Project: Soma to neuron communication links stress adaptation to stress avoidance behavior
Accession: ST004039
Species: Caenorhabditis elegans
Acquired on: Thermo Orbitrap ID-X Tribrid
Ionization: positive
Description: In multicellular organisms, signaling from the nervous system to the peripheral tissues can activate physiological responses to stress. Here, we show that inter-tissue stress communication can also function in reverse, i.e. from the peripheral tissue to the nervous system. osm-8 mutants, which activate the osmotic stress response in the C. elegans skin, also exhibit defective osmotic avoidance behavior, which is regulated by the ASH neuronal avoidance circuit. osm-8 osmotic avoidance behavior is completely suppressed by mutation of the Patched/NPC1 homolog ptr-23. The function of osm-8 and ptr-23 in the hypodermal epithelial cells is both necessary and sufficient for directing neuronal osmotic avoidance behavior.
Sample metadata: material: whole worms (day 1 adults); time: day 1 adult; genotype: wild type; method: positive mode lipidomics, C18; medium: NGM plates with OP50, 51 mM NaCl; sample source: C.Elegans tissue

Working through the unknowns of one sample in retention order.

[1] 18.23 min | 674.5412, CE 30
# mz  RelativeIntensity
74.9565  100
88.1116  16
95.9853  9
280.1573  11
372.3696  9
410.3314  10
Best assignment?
The ion is C40H74NaO6+. The selected precursor is its M+1 isotope peak. The spectrum may be mixed.

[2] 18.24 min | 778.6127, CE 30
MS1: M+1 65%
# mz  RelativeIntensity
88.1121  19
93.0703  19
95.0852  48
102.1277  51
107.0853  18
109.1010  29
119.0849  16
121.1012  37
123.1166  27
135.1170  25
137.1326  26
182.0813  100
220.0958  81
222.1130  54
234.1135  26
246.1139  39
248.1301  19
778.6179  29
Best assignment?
By mass alone: 137.1326 C10H17+, 135.1170 C10H15+, 123.1166 C9H15+, 121.1012 C9H13+, 119.0849 C9H11+, 109.1010 C8H13+, 107.0853 C8H11+, 102.1277 C6H16N+, 95.0852 C7H11+, 88.1121 C5H14N+.

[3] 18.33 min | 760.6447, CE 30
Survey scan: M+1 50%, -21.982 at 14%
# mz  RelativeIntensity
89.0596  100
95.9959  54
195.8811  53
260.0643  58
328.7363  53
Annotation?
Tentative composition C47H86NO6+. Much of the strong signal is not assigned to this ion.

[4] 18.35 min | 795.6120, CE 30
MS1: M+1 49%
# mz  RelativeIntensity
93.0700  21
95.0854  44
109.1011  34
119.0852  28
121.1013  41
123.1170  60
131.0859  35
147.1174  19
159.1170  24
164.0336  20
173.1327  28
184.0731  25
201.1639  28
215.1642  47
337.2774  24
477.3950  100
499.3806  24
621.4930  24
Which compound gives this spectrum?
By mass alone: 164.0336 C8H6NO3+, 159.1170 C12H15+, 123.1170 C9H15+, 121.1013 C9H13+, 119.0852 C9H11+, 109.1011 C8H13+, 95.0854 C7H11+, 93.0700 C7H9+.

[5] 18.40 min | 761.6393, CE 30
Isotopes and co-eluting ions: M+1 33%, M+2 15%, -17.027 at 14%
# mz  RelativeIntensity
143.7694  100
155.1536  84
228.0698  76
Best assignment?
The ion is C46H85N2O6+. This ion alone may not settle the call.

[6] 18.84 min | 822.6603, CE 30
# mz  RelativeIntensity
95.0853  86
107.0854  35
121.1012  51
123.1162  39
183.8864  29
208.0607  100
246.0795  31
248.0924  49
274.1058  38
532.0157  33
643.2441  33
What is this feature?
Tentative composition C52H88NO6+. The spectrum may be mixed.
Peak assignments: 95.0853 C7H11+ | 107.0854 C8H11+ | 121.1012 C9H13+ | 123.1162 C9H15+ | 208.0607 C10H10NO4+

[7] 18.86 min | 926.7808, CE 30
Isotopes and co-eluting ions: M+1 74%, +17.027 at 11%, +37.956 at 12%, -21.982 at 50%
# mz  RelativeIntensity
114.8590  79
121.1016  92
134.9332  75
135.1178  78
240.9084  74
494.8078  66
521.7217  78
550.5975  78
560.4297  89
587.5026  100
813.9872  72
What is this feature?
Tentative composition C58H104NO7+.

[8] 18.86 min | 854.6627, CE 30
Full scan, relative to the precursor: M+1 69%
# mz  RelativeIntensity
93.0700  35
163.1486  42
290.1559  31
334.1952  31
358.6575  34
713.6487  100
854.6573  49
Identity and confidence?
Tentative composition C49H93NO8P+.

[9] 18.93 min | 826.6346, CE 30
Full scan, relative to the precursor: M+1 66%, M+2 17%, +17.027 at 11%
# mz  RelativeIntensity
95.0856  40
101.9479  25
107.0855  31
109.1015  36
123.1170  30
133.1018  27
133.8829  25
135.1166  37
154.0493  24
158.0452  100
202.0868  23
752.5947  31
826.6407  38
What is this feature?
By mass alone: 154.0493 C7H8NO3+, 135.1166 C10H15+, 123.1170 C9H15+, 107.0855 C8H11+, 95.0856 C7H11+.

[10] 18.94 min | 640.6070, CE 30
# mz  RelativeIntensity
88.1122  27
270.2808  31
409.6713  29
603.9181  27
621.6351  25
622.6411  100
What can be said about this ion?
Reads as inorganic or metal-containing ion. The spectrum may be mixed.

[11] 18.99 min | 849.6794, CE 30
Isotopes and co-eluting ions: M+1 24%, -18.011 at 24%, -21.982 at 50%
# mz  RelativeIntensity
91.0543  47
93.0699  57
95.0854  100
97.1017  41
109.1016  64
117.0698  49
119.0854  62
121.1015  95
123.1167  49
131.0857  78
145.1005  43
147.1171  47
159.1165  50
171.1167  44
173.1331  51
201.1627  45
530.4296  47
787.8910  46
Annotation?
Tentative composition C54H90NO6+.

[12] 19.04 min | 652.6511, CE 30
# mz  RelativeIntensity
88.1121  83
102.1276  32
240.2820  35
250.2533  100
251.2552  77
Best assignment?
Probably Cer 42:1;O2, C42H83NO3, as [M+H]+. The selected precursor is its M+2 isotope peak. The spectrum may be mixed.

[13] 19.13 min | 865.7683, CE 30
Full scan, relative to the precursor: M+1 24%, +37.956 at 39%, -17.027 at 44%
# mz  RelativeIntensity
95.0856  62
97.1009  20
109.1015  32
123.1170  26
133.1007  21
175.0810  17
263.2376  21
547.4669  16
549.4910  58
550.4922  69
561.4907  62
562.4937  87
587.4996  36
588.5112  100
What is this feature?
By mass alone: 133.1007 C10H13+, 123.1170 C9H15+, 97.1009 C7H13+, 95.0856 C7H11+.

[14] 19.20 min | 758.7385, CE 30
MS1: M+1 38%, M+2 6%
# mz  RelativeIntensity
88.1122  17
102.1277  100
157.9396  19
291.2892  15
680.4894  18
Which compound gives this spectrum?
Formula candidates: C50H96NO3+ (53% of fragment height). By mass alone: 102.1277 C6H16N+, 88.1122 C5H14N+.

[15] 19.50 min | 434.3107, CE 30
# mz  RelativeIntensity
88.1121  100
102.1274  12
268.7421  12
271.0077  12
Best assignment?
Tentative composition C22H44NO7+. This ion alone may not settle the call. The spectrum may be mixed.
Peak assignments: 88.1121 C5H14N+ | 102.1274 C6H16N+

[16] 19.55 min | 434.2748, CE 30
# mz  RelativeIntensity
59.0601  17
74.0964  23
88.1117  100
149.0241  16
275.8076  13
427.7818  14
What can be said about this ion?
By mass alone: 88.1117 C5H14N+, 74.0964 C4H12N+, 59.0601 C2H7N2+. The spectrum may be mixed.

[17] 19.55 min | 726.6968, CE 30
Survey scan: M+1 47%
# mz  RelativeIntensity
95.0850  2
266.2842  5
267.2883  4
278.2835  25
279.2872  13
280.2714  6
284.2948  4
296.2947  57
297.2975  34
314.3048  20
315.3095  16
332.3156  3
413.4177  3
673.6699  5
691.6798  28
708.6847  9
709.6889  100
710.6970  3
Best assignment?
Tentative composition C45H92NO5+.

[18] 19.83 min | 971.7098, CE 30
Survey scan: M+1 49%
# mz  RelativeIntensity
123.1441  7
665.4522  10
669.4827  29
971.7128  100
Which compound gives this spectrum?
Tentative composition C63H96NaO6+.
Peak assignments: 665.4522 C43H62NaO4+ | 669.4827 C43H66NaO4+ | 971.7128 precursor

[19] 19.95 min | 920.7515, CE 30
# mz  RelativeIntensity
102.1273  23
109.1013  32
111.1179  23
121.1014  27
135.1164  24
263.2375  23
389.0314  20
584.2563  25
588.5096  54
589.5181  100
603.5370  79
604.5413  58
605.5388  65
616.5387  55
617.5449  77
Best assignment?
Tentative composition C59H100NO6+. The selected precursor is its M+2 isotope peak. The spectrum may be mixed.

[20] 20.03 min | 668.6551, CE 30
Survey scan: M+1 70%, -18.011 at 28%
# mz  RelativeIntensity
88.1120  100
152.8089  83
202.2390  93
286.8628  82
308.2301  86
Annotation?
Tentative composition C42H86NO4+. Much of the strong signal is not assigned to this ion.

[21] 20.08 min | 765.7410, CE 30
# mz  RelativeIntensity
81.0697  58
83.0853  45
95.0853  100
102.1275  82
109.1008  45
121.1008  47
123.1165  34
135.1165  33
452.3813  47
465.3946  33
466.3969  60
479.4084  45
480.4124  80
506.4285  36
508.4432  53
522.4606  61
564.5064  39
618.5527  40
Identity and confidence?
By mass alone: 135.1165 C10H15+, 123.1165 C9H15+, 121.1008 C9H13+, 109.1008 C8H13+, 102.1275 C6H16N+, 95.0853 C7H11+, 83.0853 C6H11+, 81.0697 C6H9+. The spectrum may be mixed.

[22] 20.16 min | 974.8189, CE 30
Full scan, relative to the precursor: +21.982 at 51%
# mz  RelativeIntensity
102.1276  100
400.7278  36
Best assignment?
Tentative composition C63H108NO6+. A better scan would help confirm this.

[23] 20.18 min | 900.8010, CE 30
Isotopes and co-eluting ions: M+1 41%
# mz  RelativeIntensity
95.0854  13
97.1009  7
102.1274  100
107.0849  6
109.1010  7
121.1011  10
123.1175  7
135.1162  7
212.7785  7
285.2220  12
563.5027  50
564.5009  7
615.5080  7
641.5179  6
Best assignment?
Tentative composition C57H106NO6+.
Peak assignments: 95.0854 C7H11+ | 97.1009 C7H13+ | 107.0849 C8H11+ | 109.1010 C8H13+ | 121.1011 C9H13+ | 123.1175 C9H15+ | 135.1162 C10H15+ | 563.5027 C36H67O4+

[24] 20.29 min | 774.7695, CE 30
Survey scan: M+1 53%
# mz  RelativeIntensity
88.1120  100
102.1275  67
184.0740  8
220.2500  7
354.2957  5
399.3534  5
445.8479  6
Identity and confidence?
By mass alone: 102.1275 C6H16N+, 88.1120 C5H14N+.

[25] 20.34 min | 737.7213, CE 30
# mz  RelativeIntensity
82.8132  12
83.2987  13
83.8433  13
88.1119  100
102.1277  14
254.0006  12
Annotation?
Tentative composition C47H94NO4+. The selected precursor is its M+1 isotope peak. The spectrum may be mixed.
